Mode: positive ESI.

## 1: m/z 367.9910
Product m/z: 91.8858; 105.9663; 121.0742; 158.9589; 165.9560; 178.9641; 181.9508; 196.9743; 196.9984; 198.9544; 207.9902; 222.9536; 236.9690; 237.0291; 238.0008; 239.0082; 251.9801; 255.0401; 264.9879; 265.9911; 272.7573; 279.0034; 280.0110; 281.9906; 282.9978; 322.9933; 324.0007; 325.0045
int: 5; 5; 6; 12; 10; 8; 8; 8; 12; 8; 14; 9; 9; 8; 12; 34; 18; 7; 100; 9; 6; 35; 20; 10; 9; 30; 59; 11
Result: Reads as metal adduct ion. Retention 0.8 min.

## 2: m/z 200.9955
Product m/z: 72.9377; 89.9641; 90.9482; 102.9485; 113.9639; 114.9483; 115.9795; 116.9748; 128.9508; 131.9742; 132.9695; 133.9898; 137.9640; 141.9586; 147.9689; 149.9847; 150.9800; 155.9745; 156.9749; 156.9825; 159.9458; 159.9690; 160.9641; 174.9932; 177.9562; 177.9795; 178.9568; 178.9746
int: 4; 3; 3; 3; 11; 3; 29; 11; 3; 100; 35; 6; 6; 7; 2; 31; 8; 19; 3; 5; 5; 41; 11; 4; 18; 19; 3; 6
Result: Reads as inorganic or metal-containing ion. Retention 0.8 min.

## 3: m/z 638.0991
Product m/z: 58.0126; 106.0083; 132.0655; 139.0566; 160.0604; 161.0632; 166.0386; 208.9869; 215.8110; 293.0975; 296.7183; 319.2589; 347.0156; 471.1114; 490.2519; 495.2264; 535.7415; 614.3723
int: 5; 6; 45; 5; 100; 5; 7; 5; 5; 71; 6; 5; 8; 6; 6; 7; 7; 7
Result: Small ions: 160.0604 C6H10NO4+, 132.0655 C5H10NO3+. No confident formula. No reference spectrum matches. Retention 0.8 min.

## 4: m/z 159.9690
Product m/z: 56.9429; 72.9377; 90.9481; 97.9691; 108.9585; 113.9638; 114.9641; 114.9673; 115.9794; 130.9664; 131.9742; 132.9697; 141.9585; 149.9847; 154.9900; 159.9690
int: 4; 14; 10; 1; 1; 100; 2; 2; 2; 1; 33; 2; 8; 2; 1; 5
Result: Reads as inorganic or metal-containing ion. Retention 0.8 min.

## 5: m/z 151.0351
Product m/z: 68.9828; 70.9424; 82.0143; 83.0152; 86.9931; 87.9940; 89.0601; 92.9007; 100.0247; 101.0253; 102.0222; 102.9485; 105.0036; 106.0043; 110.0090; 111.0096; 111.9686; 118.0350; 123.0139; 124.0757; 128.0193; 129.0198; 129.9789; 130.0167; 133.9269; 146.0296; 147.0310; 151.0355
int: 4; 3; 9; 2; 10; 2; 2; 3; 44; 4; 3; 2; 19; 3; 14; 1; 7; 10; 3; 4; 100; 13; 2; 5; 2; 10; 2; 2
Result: Reads as magnesium adduct ion (MgC5H7N2O2+). Retention 1.0 min.

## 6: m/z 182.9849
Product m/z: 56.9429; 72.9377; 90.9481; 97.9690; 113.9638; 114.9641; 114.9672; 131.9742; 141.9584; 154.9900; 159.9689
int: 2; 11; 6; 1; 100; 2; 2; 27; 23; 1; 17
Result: Reads as inorganic or metal-containing ion. Retention 1.0 min.

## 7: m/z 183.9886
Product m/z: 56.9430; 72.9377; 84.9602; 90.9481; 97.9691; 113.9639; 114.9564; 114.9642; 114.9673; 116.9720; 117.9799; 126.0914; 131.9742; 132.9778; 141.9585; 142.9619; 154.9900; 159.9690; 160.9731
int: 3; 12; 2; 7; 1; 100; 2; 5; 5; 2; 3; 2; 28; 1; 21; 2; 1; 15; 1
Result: Reads as inorganic or metal-containing ion. Retention 0.8 min.

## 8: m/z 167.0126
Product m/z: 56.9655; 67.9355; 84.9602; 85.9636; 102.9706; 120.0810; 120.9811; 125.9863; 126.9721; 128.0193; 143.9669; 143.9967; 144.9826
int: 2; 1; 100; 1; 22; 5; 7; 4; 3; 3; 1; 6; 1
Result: Reads as inorganic or metal-containing ion. Retention 0.8 min.

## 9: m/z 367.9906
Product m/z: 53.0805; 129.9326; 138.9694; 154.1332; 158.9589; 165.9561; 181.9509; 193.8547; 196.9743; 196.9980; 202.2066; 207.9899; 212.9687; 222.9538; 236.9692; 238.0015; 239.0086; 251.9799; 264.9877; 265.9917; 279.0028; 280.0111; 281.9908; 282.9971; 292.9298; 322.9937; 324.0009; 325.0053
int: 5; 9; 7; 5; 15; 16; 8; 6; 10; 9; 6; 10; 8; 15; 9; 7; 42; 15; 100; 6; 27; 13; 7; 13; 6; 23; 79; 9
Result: Reads as metal adduct ion. Retention 1.0 min.

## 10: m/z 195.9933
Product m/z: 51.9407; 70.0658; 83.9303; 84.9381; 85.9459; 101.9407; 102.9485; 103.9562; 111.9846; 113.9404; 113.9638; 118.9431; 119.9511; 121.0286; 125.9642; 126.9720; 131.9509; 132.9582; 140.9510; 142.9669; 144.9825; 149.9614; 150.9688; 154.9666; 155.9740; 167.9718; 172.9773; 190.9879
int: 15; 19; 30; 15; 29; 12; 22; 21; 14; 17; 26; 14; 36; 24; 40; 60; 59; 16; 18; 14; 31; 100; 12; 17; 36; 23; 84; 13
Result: Reads as inorganic or metal-containing ion. Retention 0.8 min.

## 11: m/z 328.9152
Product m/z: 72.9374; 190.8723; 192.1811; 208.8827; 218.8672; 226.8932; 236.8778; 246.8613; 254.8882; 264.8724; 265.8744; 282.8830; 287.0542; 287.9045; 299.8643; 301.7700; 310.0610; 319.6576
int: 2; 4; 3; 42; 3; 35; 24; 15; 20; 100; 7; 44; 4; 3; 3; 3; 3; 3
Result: Reads as inorganic or metal-containing ion. Retention 0.8 min.

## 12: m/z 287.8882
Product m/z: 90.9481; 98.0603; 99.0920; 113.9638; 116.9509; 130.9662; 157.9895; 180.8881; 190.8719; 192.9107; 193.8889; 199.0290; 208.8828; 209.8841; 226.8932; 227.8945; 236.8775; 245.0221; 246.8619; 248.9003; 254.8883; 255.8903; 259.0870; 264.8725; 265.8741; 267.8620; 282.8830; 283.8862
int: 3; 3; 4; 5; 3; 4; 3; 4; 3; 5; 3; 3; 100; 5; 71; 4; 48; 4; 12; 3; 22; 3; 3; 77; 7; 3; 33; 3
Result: Reads as inorganic or metal-containing ion. Retention 0.9 min.

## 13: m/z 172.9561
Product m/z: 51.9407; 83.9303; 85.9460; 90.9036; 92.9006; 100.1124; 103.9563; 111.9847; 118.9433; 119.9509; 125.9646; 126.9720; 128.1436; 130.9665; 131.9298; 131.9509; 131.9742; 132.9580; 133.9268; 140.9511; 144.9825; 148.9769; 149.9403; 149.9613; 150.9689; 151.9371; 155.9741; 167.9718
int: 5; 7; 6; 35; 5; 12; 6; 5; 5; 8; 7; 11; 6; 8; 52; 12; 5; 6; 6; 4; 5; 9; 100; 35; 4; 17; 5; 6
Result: Reads as inorganic or metal-containing ion. A better scan would help confirm this. Retention 0.8 min.

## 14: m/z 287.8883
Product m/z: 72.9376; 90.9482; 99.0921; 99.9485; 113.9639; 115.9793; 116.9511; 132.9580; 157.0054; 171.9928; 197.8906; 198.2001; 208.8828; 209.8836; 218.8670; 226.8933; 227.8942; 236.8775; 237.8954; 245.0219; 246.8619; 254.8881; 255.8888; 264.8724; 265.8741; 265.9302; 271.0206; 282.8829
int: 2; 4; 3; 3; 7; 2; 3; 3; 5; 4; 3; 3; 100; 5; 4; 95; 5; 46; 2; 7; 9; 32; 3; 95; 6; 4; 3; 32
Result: Reads as inorganic or metal-containing ion. Retention 0.7 min.

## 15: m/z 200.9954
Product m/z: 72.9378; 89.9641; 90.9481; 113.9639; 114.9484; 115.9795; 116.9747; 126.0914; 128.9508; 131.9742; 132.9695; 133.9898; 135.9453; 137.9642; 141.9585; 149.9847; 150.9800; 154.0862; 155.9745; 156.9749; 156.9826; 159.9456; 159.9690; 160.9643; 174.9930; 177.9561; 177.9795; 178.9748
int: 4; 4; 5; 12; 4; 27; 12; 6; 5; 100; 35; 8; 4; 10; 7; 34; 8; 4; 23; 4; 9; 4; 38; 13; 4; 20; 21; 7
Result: Reads as inorganic or metal-containing ion. Retention 0.9 min.

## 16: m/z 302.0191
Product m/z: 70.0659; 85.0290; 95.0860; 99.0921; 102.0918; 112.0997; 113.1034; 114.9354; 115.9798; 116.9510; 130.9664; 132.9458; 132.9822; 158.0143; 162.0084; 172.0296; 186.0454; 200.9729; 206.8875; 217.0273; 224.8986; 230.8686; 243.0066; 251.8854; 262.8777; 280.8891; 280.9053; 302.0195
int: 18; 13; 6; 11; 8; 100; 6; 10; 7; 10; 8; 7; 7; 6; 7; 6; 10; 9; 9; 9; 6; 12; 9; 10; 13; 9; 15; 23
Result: Small ions: 99.0921 C5H11N2+, 95.0860 C7H11+, 85.0290 C4H5O2+. No confident formula. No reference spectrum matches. Retention 0.9 min.

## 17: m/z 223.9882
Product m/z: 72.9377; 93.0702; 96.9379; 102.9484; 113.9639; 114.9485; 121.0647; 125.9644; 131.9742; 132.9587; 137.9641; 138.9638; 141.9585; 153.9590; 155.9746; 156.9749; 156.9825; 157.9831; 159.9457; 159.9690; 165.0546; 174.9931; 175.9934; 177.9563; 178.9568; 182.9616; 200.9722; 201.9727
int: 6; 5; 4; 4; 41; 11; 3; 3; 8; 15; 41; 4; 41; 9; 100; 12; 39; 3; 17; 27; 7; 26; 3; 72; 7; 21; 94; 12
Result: Reads as inorganic or metal-containing ion. Retention 0.9 min.

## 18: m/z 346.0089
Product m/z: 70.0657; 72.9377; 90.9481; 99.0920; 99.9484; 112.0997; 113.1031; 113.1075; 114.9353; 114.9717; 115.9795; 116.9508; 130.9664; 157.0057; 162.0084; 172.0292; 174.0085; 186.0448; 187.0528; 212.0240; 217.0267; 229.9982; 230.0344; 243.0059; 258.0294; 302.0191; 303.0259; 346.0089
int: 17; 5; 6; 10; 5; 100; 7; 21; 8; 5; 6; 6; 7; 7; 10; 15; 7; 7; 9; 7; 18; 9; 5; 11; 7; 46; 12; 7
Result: Neutral losses: CO2 to 302.0191. Small ions: 113.1075 C6H13N2+, 99.0920 C5H11N2+. No confident formula. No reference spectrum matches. Retention 0.8 min.

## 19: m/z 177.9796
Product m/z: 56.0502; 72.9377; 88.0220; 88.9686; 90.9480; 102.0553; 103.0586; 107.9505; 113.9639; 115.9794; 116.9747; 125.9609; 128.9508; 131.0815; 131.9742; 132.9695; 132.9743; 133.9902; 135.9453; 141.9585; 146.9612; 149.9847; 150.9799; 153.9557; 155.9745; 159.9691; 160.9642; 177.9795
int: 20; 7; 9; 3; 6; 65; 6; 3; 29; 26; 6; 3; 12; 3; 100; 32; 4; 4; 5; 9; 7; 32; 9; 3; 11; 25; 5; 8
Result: Reads as inorganic or metal-containing ion. Retention 0.8 min.

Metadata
Sample origin: Homo sapiens
Mass spectrometer: Q Exactive
This injection: material: blood plasma
Project: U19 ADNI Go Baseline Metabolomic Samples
